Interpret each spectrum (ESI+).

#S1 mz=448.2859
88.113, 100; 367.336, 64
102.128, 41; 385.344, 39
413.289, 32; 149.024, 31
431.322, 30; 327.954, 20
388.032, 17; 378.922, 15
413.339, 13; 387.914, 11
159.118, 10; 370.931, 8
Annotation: Low-mass fragments fit 159.118 C12H15+, 102.128 C6H16N+, 88.113 C5H14N+. RT 14.9 min.

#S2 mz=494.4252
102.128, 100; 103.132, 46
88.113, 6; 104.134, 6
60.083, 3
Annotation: Low-mass fragments fit 102.128 C6H16N+, 88.113 C5H14N+. RT 15.3 min.

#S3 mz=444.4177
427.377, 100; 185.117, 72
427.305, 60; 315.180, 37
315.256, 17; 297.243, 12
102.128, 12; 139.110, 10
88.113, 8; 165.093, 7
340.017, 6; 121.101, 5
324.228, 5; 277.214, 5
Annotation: Low-mass fragments fit 121.101 C9H13+, 102.128 C6H16N+, 88.113 C5H14N+. RT 16.9 min.

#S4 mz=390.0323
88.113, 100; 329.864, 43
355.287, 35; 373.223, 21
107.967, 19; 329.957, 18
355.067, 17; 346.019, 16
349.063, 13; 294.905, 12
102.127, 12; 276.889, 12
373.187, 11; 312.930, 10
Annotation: Low-mass fragments fit 102.127 C6H16N+, 88.113 C5H14N+. RT 17.1 min.

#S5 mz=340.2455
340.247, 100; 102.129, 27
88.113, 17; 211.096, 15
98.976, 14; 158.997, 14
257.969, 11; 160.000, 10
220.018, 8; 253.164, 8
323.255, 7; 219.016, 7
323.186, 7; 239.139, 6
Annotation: Low-mass fragments fit 102.129 C6H16N+, 88.113 C5H14N+. RT 19.1 min.

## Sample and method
Species: Mus musculus
Study design: Lipidomics of plasma, kidney, sciatic nerve and retina from control (db/m) and diabetic (db/db) mice. The study compares diabetic with control animals within each tissue to look at microvascular complications.
Enos background: +/+
Material: retina
Health: diabetic
Genotype: db/db
Project: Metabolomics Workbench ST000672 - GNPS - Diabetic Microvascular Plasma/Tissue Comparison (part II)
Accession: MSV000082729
